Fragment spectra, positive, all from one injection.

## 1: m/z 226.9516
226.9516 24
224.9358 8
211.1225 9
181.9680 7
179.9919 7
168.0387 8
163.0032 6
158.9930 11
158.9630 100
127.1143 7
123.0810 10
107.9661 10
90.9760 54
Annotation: Reads as inorganic or metal-containing ion. Confidence 0.80. RT 597 s.

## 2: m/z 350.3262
334.3048 20
333.2997 100 C19H41O4+ loss of NH3
151.0968 69 C6H15O4+
133.0872 14
107.0706 3
98.9832 5
89.0602 9
85.1032 3
Annotation: Ion formula probably C19H44NO4+. This scan alone may not settle the call. Confidence 0.78. RT 436 s.
Candidates for C19H40O4 [M+NH4]+, with the chance of each: 2-[2-(2-tridecoxyethoxy)ethoxy]ethanol, CCCCCCCCCCCCCOCCOCCOCCO 0.34; 2-[2-(2-tridecan-2-yloxyethoxy)ethoxy]ethanol, CCCCCCCCCCCC(C)OCCOCCOCCO 0.04; other 0.62

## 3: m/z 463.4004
463.3983 100 C26H55O6+ (precursor)
461.3270 6
445.3643 10
419.3757 6 C24H51O5+ loss of C2H4O
399.3707 4
397.3313 4 C24H45O4+ loss of C2H10O2
357.3383 5 C22H45O3+
314.3194 4
313.3111 9 C20H41O2+
275.2762 4
239.1466 27
178.0980 4
177.1107 17
169.1930 4
153.0947 4
133.0865 32
127.0821 4
117.0899 4 C6H13O2+
111.1219 4
107.0686 10
99.1161 4 C7H15+
89.0596 16
Annotation: Ion C26H55O6+, likely [M+H]+ of C26H54O6; structure open. Confidence 0.82. RT 497 s.
Candidates for C26H54O6 [M+H]+, with the chance of each: 2-[2-[2-[2-(2-hexadecoxyethoxy)ethoxy]ethoxy]ethoxy]ethanol, CCCCCCCCCCCCCCCCOCCOCCOCCOCCOCCO 0.38; CCCCCCCCOCCOCCOCCOCCOCCOCCCCCCCC 0.09; CCCCCCCCCCOCCOCCOCCOCCOCCOCCCCCC 0.08; CCCCCCCCC(CCCCCC)COCCOCCOCCOCCOCCO 0.05; CCCCCCCCCCCCOCCOCCOCCOCCOCCOCCCC 0.05; other 0.35

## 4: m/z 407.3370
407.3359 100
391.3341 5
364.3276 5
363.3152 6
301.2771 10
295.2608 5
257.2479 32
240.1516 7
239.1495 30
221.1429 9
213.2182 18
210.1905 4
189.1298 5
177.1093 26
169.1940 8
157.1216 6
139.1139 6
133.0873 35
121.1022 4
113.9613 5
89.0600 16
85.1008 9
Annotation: The ion is C22H47O6+. RT 371 s.

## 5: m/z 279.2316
279.2310 100 C18H31O2+ (precursor)
261.2179 4
223.1707 6 C14H23O2+ loss of C4H8
209.1525 8 C13H21O2+ loss of C5H10
191.1437 4 C13H19O+ loss of C5H12O
181.1196 4
177.1214 3
173.1308 4
167.1046 3
163.1488 4 C12H19+
159.1176 3
151.1461 4
149.1312 3 C11H17+
147.1196 3
137.1328 16 C10H17+
135.1142 4
123.1145 9
121.0992 3
109.0996 7
95.0855 22 C7H11+
93.0698 3 C7H9+
81.0692 6 C6H9+
Annotation: The ion is C18H31O2+. Likely class: Fatty Acyls. Confidence 1.00. RT 369 s.

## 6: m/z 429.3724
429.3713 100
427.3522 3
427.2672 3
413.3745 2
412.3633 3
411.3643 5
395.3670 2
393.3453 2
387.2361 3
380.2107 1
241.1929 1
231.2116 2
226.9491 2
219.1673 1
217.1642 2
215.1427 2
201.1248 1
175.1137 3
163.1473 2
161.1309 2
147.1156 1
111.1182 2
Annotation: The ion is C29H49O2+. RT 545 s.

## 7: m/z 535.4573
535.4548 100 C30H63O7+ (precursor)
533.3817 41
532.3818 4
492.4287 4
491.4348 4
447.4166 4
385.3660 7 C24H49O3+
341.3413 11 C22H45O2+
297.3184 3
284.1831 3
283.2128 4
283.1763 21 C12H27O7+
282.2815 3
249.1076 3
197.2245 3
195.1200 3
177.1118 30
155.1764 4
151.0966 3 C6H15O4+
134.0858 3
133.0861 29
89.0601 31
Annotation: Ion C30H63O7+, likely [M+H]+ of C30H62O7; structure open. Likely class: Organooxygen compounds. Confidence 0.89. RT 532 s.
Candidates for C30H62O7 [M+H]+, with the chance of each: CCCCCCCCCCCCCCCCCCOCCOCCOCCOCCOCCOCCO 0.45; other 0.55

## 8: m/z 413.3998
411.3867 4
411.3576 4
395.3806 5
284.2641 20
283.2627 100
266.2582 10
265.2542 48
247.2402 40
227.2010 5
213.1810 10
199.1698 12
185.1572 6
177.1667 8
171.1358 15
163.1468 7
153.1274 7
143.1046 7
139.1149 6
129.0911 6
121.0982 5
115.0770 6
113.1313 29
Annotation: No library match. Ranked ion formulas (unconfirmed): C26H53O3+ (43% of fragment height). Top candidate: [M+H]+ of C26H52O3. If C26H53O3+: assigned ions: 283.2627 C18H35O2+, 227.2010 C14H27O2+, 199.1698 C12H23O2+, 163.1468 C12H19+, 153.1274 C10H17O+, 129.0911 C7H13O2+, 113.1313 C8H17+. RT 568 s.

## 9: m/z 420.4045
405.3864 4
404.3806 21
403.3782 100 C24H51O4+ loss of NH3
151.0956 39 C6H15O4+
133.0842 9
89.0602 8
Annotation: Tentatively 2-[2-(2-octadecoxyethoxy)ethoxy]ethanol, CCCCCCCCCCCCCCCCCCOCCOCCOCCO or a related isomer (C24H50O4, [M+NH4]+). Confidence 0.51. RT 538 s.
Candidates for C24H50O4 [M+NH4]+, with the chance of each: 2-[2-(2-octadecoxyethoxy)ethoxy]ethanol, CCCCCCCCCCCCCCCCCCOCCOCCOCCO 0.40; CC(C)CCCCCCCCCCCCCCCOCCOCCOCCO (in silico) 0.03; other 0.57

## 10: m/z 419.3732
419.3725 100 C24H51O5+ (precursor)
417.3769 2
417.2518 3
357.3372 4 C22H45O3+ loss of C2H6O2
356.3423 2
331.3163 3
313.3084 5 C20H41O2+
215.1700 2
196.1257 6
195.1751 2 C13H23O+
195.1228 36 C8H19O5+
177.1109 10
151.0987 4
141.1626 6 C10H21+
137.1329 3 C10H17+
133.0860 19
114.1315 2
111.1166 2 C8H15+
107.0727 4
97.1050 2
89.0615 18
85.1004 5 C6H13+
Annotation: Ion C24H51O5+, likely [M+H]+ of C24H50O5; structure open. Likely class: Organooxygen compounds. Confidence 0.71. RT 498 s.
Candidates for C24H50O5 [M+H]+, with the chance of each: 2-[2-[2-(2-hexadecoxyethoxy)ethoxy]ethoxy]ethanol, CCCCCCCCCCCCCCCCOCCOCCOCCOCCO 0.38; 1-[2-[2-(2-hydroxyethoxy)ethoxy]ethoxy]octadecan-2-ol, CCCCCCCCCCCCCCCCC(O)COCCOCCOCCO 0.05; other 0.57

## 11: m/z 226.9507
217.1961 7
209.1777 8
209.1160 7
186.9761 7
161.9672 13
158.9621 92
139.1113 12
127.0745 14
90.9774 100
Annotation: Reads as inorganic or metal-containing ion. Confidence 0.80. RT 600 s.

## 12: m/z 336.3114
320.2844 14
319.2848 100 C18H39O4+ loss of NH3
319.1844 5
309.2348 3
299.2511 4
299.1995 4
273.1760 4
257.2527 7
250.1378 3
172.1262 4
169.1885 6
152.0996 10
151.0969 60 C6H15O4+
140.1145 4
133.0898 7
127.0792 4
125.1321 7 C9H17+
123.1197 3
117.0876 4
117.0733 4
105.0702 5 C8H9+
89.0597 7
Annotation: Likely Triethylene Glycol Monododecyl Ether, CCCCCCCCCCCCOCCOCCOCCO or a close isomer (C18H38O4, [M+NH4]+). This scan alone may not settle the call. Confidence 0.75. RT 359 s.
Candidates for C18H38O4 [M+NH4]+, with the chance of each: Triethylene Glycol Monododecyl Ether, CCCCCCCCCCCCOCCOCCOCCO 0.75; other 0.25

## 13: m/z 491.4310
491.4311 100 C28H59O6+ (precursor)
489.3532 5
488.3182 4
447.4062 2 C26H55O5+ loss of C2H4O
385.3669 3 C24H49O3+
341.3386 7 C22H45O2+
297.3069 2
285.2378 2
239.2490 2
239.1469 25 C10H23O6+
195.1266 3
194.9799 2
184.8853 2
181.1990 2
177.1138 11
134.0857 2
133.1064 3
133.0855 18
131.0802 2
107.0687 3
97.1029 2
89.0602 19
Annotation: Ion C28H59O6+, likely [M+H]+ of C28H58O6; structure open. Confidence 0.84. RT 534 s.
Candidates for C28H58O6 [M+H]+, with the chance of each: 2-[2-[2-[2-(2-octadecoxyethoxy)ethoxy]ethoxy]ethoxy]ethanol, CCCCCCCCCCCCCCCCCCOCCOCCOCCOCCOCCO 0.38; CCCCCCCCCCOCCOCCOCCOCCOCCOCCCCCCCC 0.10; CCCCCCCCCCCCOCCOCCOCCOCCOCCOCCCCCC 0.07; CCCCCCCCCCCCCOCCOCCOCCOCCOCCOCCCCC 0.06; CCCCCCCCCC(CCCCCCC)COCCOCCOCCOCCOCCO 0.03; other 0.36

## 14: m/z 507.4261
507.4284 100 C28H59O7+ (precursor)
505.3475 30
504.3694 9
498.3445 5
357.3325 9
314.3161 4
313.3075 14 C20H41O2+
283.1754 34 C12H27O7+
269.2868 7
221.1345 8
217.0928 5
195.0773 4
192.1533 4
177.1124 37
155.1786 4 C11H23+
151.0941 6
149.1408 4
135.0860 5
134.0905 5
133.0864 51
117.0933 5
89.0600 42
Annotation: Ion C28H59O7+, likely [M+H]+ of C28H58O7; structure open. This scan alone may not settle the call. Confidence 0.77. RT 496 s.
Candidates for C28H58O7 [M+H]+, with the chance of each: CCCCCCCCCCCCCCCCOCCOCCOCCOCCOCCOCCO 0.27; CCCCCCCCCCOCCOCCOCCOCCOCCOCCOCCCCCC 0.03; CCCCCCCCCCCCOCCOCCOCCOCCOCCOCCCCCCO 0.03; CCCCCCCCOCCOCCOCCOCCOCCOCCOCCCCCCCC 0.03; other 0.64

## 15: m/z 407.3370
407.3382 100 C22H47O6+ (precursor)
405.2309 4
388.1717 3
387.1697 6
301.2721 6 C18H37O3+
277.1730 3
257.2471 11 C16H33O2+
240.1570 4
239.1471 44 C10H23O6+
213.2163 4
203.1393 4
178.1139 4
177.1144 27
169.1943 4 C12H25+
157.1254 4
151.1023 3
133.0865 33
99.0409 4
97.1038 4
89.0593 27
87.0466 5
85.1010 3 C6H13+
Annotation: Ion C22H47O6+, likely [M+H]+ of C22H46O6; structure open. This scan alone may not settle the call. Confidence 0.76. RT 367 s.
Candidates for C22H46O6 [M+H]+, with the chance of each: Laureth-5, CCCCCCCCCCCCOCCOCCOCCOCCOCCO 0.25; CCCCCCCCCC(C)COCCOCCOCCOCCOCCO 0.04; CCCCCCCCC(C)CCOCCOCCOCCOCCOCCO 0.03; CCCCCCC(C)CCCCOCCOCCOCCOCCOCCO 0.03; CCCCCCCCC(CC)COCCOCCOCCOCCOCCO 0.03; other 0.62

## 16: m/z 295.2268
295.2265 27 C18H31O3+ (precursor)
279.2282 9
278.2199 18
277.2139 100 C18H29O2+ loss of H2O
259.2087 5
249.2243 5
231.2114 6 C17H27+ loss of CH2O2 + H2O
193.1559 4
175.1449 4
171.1131 4
161.1325 5 C12H17+
153.1230 4
151.1087 17
147.1139 4
133.1012 7 C10H13+
125.0911 4
123.0796 4 C8H11O+
111.0793 5 C7H11O+
109.1021 4 C8H13+
105.0716 8
93.0724 4
81.0703 6 C6H9+
Annotation: The ion is C18H31O3+. Confidence 1.00. RT 388 s.

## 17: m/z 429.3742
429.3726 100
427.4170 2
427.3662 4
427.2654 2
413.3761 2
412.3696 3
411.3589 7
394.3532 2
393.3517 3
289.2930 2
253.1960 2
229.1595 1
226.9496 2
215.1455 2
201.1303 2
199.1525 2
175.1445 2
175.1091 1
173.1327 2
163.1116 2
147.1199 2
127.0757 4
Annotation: Ion formula probably C29H49O2+. RT 544 s.

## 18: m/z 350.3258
348.2906 4
348.2626 4
334.3055 10
333.3009 100 C19H41O4+ loss of NH3
332.3099 4
331.2995 5
316.2014 4
313.2804 3
285.1883 4
252.1466 3
195.1254 3
193.0805 3
171.1125 4
152.0990 3
151.1534 5
151.0954 96 C6H15O4+
133.0850 4
98.9827 3
85.1015 5 C6H13+
Annotation: Tentatively 2-[2-(2-tridecoxyethoxy)ethoxy]ethanol, CCCCCCCCCCCCCOCCOCCOCCO or a related isomer (C19H40O4, [M+NH4]+). This scan alone may not settle the call. Confidence 0.66. RT 431 s.
Candidates for C19H40O4 [M+NH4]+, with the chance of each: 2-[2-(2-tridecoxyethoxy)ethoxy]ethanol, CCCCCCCCCCCCCOCCOCCOCCO 0.66; other 0.34

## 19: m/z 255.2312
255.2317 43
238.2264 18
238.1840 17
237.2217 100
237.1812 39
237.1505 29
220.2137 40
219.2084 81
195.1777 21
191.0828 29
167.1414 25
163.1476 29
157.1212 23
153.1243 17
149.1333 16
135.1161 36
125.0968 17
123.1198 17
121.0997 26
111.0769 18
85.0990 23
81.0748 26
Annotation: The ion is C16H31O2+. Some main peaks are unassigned, so the spectrum may be mixed. RT 360 s.

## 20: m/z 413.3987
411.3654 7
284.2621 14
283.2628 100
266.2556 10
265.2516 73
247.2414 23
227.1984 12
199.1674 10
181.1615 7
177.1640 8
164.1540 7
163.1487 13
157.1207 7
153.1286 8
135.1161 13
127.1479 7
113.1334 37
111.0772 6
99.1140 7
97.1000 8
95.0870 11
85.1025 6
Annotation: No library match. Ranked ion formulas (unconfirmed): C26H53O3+ (41% of fragment height). Fragments with one fitting formula: 163.1487 C12H19+, 127.1479 C9H19+, 113.1334 C8H17+, 97.1000 C7H13+. RT 569 s.

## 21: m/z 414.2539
412.1844 8
397.2605 6
395.1957 7
356.2164 6
355.2150 67 C16H35O6S+ loss of C2H5NO
281.1394 8 C12H25O5S+
277.1007 5
276.2622 7
275.2588 52 C16H35O3+
229.1782 5 C13H25O3+
229.1425 7
227.1277 5 C12H19O4+
205.0357 18
187.0288 55 C7H9NO3S+•
149.1307 6
135.0788 5
133.0640 14 C9H9O+
125.0892 6
119.0849 6 C9H11+
108.0723 9
107.0697 100 C4H11O3+
89.0624 10
Annotation: Ion formula probably C18H40NO7S+. Confidence 0.89. RT 354 s.

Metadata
Source given for the study: Homo sapiens
MS platform: maXis
Preparation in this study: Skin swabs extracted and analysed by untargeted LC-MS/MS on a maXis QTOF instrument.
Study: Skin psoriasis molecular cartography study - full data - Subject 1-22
Tags: Skin, Psoriasis
Repository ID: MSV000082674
